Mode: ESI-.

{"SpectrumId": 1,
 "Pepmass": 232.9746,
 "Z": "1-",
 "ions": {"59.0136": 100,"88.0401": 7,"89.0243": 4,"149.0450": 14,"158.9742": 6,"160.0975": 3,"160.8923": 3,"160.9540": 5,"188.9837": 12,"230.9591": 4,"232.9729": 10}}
Small ions: 59.0136 C2H3O2-. Candidate ion formulas, none certain: C7H5O7S-, score 0.59. If right, neutral C7H6O7S, [M-H]-. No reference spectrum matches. Retention 96 s. CE 30.

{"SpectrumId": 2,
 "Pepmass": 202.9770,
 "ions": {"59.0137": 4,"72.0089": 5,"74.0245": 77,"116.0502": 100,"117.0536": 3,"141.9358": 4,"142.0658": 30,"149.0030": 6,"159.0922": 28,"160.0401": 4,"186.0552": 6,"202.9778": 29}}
Formula: undetermined. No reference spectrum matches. The spectrum may be mixed. Retention 78 s. CE 30.

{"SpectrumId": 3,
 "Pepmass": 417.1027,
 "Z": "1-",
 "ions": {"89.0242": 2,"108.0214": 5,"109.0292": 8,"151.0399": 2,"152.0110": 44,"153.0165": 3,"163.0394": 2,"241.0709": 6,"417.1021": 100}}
[M-H]- of C17H22O12; a weak lead is O=C(O)c1cc(OC2OCC(O)C(O)C2OC2OCC(O)(CO)C2O)ccc1O or something close to it. Class: Organooxygen compounds. Confidence 0.52. Retention 105 s. CE 30.
Possible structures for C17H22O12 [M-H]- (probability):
- 30% O=C(O)c1cc(OC2OCC(O)C(O)C2OC2OCC(O)(CO)C2O)ccc1O
- 70% something else
Fragment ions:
- 89.0242 C3H5O3-
- 108.0214 C6H4O2-•
- 109.0292 C6H5O2-
- 152.0110 C7H4O4-•
- 241.0709 C11H13O6-
- 417.1021 precursor

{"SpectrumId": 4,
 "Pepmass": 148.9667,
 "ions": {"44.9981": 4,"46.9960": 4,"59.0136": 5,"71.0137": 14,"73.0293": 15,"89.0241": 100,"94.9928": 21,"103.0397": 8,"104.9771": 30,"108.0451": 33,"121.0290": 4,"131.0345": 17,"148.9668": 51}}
Formula: undetermined. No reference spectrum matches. The spectrum may be mixed. Retention 113 s. CE 30.

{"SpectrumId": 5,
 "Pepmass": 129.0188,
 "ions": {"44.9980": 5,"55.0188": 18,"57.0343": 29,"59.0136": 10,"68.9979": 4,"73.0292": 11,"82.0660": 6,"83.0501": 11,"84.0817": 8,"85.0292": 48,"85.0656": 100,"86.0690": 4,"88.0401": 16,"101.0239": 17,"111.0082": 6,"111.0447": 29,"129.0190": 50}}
The ion is C5H5O4-. The spectrum may be mixed. Retention 72 s. CE 30.

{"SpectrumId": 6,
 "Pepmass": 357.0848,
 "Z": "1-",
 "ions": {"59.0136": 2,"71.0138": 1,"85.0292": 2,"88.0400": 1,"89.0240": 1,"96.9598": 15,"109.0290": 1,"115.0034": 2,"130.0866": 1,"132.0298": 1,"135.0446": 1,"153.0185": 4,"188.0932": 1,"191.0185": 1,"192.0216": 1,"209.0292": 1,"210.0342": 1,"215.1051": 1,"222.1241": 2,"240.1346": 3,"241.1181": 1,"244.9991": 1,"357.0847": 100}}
Tentative composition C12H21O10S-. Confidence 0.83. Retention 99 s. CE 30.
Fragment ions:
- 59.0136 C2H3O2-
- 71.0138 C3H3O2-
- 85.0292 C4H5O2-
- 89.0240 C3H5O3-
- 96.9598 HO4S-
- 109.0290 C6H5O2-
- 115.0034 C4H3O4-
- 135.0446 C8H7O2-
- 153.0185 C7H5O4-
- 191.0185 C6H7O7-
- 209.0292 C6H9O8-
- 357.0847 precursor

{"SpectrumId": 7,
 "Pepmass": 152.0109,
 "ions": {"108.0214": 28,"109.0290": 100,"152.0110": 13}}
Losses from the precursor: CO2 to 108.0214. Formula: undetermined. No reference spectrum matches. Retention 67 s. CE 30.

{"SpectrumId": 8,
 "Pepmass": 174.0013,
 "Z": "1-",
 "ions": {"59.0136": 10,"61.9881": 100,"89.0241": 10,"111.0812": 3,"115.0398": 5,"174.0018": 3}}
Formula: undetermined. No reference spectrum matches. Retention 88 s. CE 30.

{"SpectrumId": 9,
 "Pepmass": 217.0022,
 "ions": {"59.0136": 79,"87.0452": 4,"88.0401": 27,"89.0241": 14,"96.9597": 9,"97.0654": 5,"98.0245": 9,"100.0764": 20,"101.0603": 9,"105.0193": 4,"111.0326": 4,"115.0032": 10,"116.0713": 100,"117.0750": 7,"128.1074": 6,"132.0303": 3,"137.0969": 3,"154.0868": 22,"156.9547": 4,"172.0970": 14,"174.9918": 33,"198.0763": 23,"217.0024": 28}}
Losses from the precursor: C2H2O to 174.9918. Small ions: 115.0032 C4H3O4-, 98.0245 C4H4NO2-, 89.0241 C3H5O3-, 59.0136 C2H3O2-. Formula: undetermined. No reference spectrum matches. The spectrum may be mixed. Retention 87 s. CE 30.

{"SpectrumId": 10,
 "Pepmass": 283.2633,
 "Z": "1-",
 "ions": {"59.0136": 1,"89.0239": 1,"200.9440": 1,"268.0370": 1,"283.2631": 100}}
The ion is C18H35O2-. Retention 95 s. CE 30.

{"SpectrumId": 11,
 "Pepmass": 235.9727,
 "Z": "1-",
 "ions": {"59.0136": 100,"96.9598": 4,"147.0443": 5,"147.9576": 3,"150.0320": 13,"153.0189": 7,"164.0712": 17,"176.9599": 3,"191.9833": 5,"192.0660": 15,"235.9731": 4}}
Probably not a sample metabolite as such: salt cluster ion, C4H8NO6PK-. Confidence 0.97. Retention 86 s. CE 30.

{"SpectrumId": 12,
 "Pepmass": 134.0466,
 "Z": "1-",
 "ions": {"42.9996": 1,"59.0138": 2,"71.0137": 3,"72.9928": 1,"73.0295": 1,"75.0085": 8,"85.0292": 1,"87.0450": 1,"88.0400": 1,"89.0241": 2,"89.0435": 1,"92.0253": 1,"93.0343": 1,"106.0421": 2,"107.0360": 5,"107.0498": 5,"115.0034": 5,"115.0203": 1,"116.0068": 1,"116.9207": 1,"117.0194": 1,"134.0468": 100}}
The ion is C5H4N5-. Retention 77 s. CE 30.

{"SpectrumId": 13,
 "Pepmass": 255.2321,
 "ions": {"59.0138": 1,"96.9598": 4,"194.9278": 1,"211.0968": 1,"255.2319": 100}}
Tentative composition C16H31O2-. Retention 95 s. CE 30.

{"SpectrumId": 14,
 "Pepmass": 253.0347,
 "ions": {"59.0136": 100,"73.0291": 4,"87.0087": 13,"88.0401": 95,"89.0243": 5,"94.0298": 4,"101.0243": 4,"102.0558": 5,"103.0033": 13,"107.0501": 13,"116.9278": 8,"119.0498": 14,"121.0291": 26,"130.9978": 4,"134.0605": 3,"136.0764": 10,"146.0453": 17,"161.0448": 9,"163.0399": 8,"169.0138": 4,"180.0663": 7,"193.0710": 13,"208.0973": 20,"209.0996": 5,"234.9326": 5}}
Small ions: 146.0453 C5H8NO4-, 107.0501 C7H7O-, 103.0033 C3H3O4-, 102.0558 C4H8NO2-, 88.0401 C3H6NO2-, 87.0087 C3H3O3-, 59.0136 C2H3O2-. Candidate ion formulas, none certain: C3H15N2O7P2-, score 0.10. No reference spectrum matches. The spectrum may be mixed. Retention 72 s. CE 30.

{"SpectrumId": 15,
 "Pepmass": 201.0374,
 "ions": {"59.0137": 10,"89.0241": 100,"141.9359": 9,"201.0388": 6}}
Ion C6H10NaO6-, likely [M+Na-2H]- of C6H12O6; structure open. This ion alone may not settle the call. Confidence 0.73. Retention 85 s. CE 30.
Fragment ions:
- 59.0137 C2H3O2-
- 89.0241 C3H5O3-
- 201.0388 precursor

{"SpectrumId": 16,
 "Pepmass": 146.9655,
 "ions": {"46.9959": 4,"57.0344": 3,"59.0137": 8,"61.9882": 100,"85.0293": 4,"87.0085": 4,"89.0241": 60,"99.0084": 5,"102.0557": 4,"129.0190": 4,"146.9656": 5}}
Formula: undetermined. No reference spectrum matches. The spectrum may be mixed. Retention 111 s. CE 30.

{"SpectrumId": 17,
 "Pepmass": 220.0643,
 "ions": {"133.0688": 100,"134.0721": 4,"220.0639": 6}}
Formula: undetermined. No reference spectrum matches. The spectrum may be mixed. Retention 105 s. CE 30.

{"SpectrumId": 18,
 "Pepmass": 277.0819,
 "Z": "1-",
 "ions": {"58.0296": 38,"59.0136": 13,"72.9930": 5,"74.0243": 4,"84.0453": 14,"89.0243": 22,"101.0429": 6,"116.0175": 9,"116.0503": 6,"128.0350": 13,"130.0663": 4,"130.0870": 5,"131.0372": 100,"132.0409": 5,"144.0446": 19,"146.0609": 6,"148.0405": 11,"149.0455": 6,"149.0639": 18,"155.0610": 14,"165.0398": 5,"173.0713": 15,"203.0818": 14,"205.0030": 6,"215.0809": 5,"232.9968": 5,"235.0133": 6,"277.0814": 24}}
Tentative composition C13H13N2O5-. Confidence 0.78. Retention 72 s. CE 30.
Fragment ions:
- 58.0296 C2H4NO-
- 59.0136 C2H3O2-
- 72.9930 C2HO3-
- 74.0243 C2H4NO2-
- 84.0453 C4H6NO-
- 89.0243 C3H5O3-
- 116.0503 C8H6N-
- 128.0350 C5H6NO3-
- 130.0663 C9H8N-
- 131.0372 C8H5NO-•
- 144.0446 C9H6NO-
- 146.0609 C9H8NO-
- 148.0405 C8H6NO2-
- 149.0455 C5H9O5-
- 155.0610 C10H7N2-
- 173.0713 C10H9N2O-
- 203.0818 C11H11N2O2- (loss of C2H2O3)
- 215.0809 C12H11N2O2- (loss of CH2O3)
- 277.0814 precursor

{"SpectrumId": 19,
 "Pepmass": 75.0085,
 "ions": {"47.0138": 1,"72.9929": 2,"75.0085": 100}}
The ion is C2H3O3-. This scan alone may not settle the call. Retention 96 s. CE 30.

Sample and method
Sample origin: Medicago sativa (alfalfa silage)
Instrument: Thermo Orbitrap Exploris 120
Treatment: Lactiplantibacillus plantarum BX62 inoculation
Material: alfalfa silage
Method: negative mode
Sample: chromatography: Reversed phase; Phenomenex Kinetex HILIC (50 x 2.1 mm, 2.6 μm); sample source: BX62 Silage; factor: BX62 inoculation
Title: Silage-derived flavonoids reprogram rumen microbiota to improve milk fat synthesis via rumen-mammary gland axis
